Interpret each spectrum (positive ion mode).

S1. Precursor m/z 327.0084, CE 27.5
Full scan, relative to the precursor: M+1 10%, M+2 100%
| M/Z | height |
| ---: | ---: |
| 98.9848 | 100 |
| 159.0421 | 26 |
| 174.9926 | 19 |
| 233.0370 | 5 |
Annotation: Best ion formula, uncertain: C9H19Cl3O4P+. It comes off at 5.1 min.

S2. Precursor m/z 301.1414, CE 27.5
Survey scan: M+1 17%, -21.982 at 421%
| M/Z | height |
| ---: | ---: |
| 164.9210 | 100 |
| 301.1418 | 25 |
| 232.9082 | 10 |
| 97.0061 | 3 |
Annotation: The ion is C16H22NaO4+. Another ion of the same compound would help confirm this. Much of the strong signal is not assigned to this ion. It comes off at 5.1 min.

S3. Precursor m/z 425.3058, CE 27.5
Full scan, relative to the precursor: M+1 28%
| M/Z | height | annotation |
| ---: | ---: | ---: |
| 369.2432 | 100 | C24H33O3+ loss of C4H8 |
| 57.0708 | 43 | C4H9+ |
| 90.9772 | 14 |  |
| 220.9348 | 14 |  |
| 313.1797 | 14 | C20H25O3+ loss of C8H16 |
| 341.2478 | 10 | C23H33O2+ loss of C5H8O |
| 245.1541 | 7 | C16H21O2+ loss of C12H20O |
| 425.3053 | 7 | C28H41O3+ precursor |
| 365.1936 | 6 |  |
| 97.0066 | 6 |  |
Annotation: C28H41O3+; most likely C28H40O3 as [M+H]+. No structure assigned. Confidence 0.71. It comes off at 5.1 min.

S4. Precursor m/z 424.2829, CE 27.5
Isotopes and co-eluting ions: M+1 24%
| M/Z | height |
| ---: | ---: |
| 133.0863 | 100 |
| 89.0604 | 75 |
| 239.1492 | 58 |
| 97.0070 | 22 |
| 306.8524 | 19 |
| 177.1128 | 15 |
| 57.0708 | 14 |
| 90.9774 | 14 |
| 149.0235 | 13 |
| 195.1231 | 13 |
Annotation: Low-mass fragments fit 133.0863 C6H13O3+. Often a marker: 133.0863 (polyethylene glycol unit); isomers are possible. It comes off at 5.1 min.

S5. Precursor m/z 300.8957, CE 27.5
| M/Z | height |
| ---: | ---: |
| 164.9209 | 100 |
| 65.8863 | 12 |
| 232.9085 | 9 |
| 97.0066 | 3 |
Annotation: Reads as inorganic or metal-containing ion. Confidence 0.80. The spectrum may be mixed. It comes off at 5.1 min.

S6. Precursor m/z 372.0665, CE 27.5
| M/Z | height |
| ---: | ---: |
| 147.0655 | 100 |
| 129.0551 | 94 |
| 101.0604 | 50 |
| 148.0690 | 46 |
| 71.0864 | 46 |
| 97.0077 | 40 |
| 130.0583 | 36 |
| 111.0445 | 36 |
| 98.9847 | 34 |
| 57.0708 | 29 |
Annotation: Low-mass fragments fit 147.0655 C6H11O4+, 129.0551 C6H9O3+, 111.0445 C6H7O2+, 101.0604 C5H9O2+. Formula candidates: C15H19NO6PS+, score 0.09. The spectrum may be mixed. It comes off at 5.2 min.

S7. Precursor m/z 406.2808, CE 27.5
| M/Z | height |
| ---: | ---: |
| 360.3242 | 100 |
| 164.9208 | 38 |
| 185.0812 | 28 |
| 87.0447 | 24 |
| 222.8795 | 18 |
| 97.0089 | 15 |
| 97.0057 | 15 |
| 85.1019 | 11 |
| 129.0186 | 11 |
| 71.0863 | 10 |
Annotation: Best ion formula, uncertain: C20H40NO7+. Much of the strong signal is not assigned to this ion. The spectrum may be mixed. It comes off at 5.2 min.

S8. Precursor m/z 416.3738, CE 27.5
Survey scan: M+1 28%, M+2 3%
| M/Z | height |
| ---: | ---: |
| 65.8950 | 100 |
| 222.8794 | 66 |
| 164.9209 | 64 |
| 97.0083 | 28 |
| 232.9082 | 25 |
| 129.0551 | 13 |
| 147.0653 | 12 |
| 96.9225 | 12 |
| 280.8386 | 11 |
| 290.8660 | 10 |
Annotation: Best ion formula, uncertain: C24H50NO4+. A better scan would help confirm this. Much of the strong signal is not assigned to this ion. It comes off at 5.2 min.

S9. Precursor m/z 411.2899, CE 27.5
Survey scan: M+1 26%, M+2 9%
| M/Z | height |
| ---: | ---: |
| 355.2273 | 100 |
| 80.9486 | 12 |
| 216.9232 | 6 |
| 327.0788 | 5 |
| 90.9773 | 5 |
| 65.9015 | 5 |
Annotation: Precursor loses C4H8 to 355.2273. Formula candidates: C27H39O3+, score 0.47. It comes off at 5.2 min.

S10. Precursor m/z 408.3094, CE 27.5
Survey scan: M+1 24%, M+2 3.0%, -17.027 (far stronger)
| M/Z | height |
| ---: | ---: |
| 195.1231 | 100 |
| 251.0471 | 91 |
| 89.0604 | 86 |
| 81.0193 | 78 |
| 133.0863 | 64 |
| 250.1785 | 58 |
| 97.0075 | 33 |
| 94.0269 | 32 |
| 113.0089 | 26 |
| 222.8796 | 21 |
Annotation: Low-mass fragments fit 133.0863 C6H13O3+, 89.0604 C4H9O2+. Often a marker: 133.0863 (polyethylene glycol unit), 89.0604 (polyethylene glycol unit); isomers are possible. It comes off at 5.2 min.

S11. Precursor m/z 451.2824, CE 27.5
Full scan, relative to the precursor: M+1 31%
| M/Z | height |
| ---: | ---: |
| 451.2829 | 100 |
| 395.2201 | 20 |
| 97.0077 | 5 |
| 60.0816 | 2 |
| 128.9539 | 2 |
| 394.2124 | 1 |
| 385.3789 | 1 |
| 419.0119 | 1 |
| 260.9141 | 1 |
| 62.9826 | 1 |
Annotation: Precursor loses C4H8 to 395.2201. It comes off at 5.2 min.

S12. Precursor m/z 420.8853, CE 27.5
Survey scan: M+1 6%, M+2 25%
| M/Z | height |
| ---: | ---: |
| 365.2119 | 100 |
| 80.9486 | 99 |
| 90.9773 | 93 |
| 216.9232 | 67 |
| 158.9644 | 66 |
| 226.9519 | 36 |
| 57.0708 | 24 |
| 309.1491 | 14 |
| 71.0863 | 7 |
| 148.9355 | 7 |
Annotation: Reads as inorganic or metal-containing ion. Confidence 0.80. It comes off at 5.2 min.

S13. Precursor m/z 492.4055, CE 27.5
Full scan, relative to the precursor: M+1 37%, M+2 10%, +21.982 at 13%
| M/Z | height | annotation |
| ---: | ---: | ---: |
| 102.1283 | 100 | C6H16N+ |
| 65.9423 | 28 |  |
| 97.0076 | 11 |  |
| 220.9353 | 7 |  |
| 306.8520 | 7 |  |
| 65.9404 | 6 |  |
| 288.9229 | 6 |  |
| 451.2833 | 4 |  |
| 428.1968 | 3 |  |
| 231.0643 | 3 |  |
Annotation: Best ion formula, uncertain: C30H54NO4+. Confidence 0.82. It comes off at 5.2 min.

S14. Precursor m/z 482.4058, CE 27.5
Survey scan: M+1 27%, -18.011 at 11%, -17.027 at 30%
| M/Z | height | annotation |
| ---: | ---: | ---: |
| 89.0604 | 100 |  |
| 133.0863 | 76 |  |
| 177.1125 | 29 |  |
| 283.1756 | 28 | C12H27O7+ loss of C13H29N |
| 97.0073 | 12 |  |
| 90.9775 | 11 |  |
| 195.1232 | 9 | C8H19O5+ |
| 149.1178 | 9 | C7H17O3+ |
| 80.9487 | 8 |  |
| 107.0710 | 7 | C4H11O3+ |
Annotation: C25H56NO7+; most likely C25H52O7 as [M+NH4]+. No structure assigned. Likely class: Organooxygen compounds. Confidence 0.88. It comes off at 5.2 min.
Ranked candidates for C25H52O7 [M+NH4]+: CCCCCCCCCCCCCOCCOCCOCCOCCOCCOCCO (27%) | CCCCCCCCCCCC(C)OCCOCCOCCOCCOCCOCCO (in silico) (8%) | not listed (65%)

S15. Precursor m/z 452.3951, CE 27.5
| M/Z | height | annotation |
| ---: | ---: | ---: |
| 89.0604 | 100 |  |
| 163.1331 | 87 | C8H19O3+ |
| 133.0863 | 64 |  |
| 155.0706 | 61 | C8H11O3+ |
| 145.1226 | 61 | C8H17O2+ |
| 66.0434 | 43 |  |
| 239.1495 | 36 | C10H23O6+ |
| 217.1075 | 28 |  |
| 317.1962 | 27 |  |
| 107.0709 | 20 | C4H11O3+ |
Annotation: C24H54NO6+; most likely C24H50O6 as [M+NH4]+. No structure assigned. Confidence 0.78. The spectrum may be mixed. It comes off at 5.2 min.
Ranked candidates for C24H50O6 [M+NH4]+: CCCCCCCCCCCCCCOCCOCCOCCOCCOCCO (19%) | CCCCCCCCCCOCCOCCOCCOCCOCCOCCCC (9%) | not listed (72%)

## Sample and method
Organism: Homo sapiens
Acquired on: Thermo Q Exactive Orbitrap
Extract: hexane phase
Material: Adipocyte spheroids
Treatment: adipogenic differentiation cocktail
Strain: TERT-hWA
Time: day 0
Method: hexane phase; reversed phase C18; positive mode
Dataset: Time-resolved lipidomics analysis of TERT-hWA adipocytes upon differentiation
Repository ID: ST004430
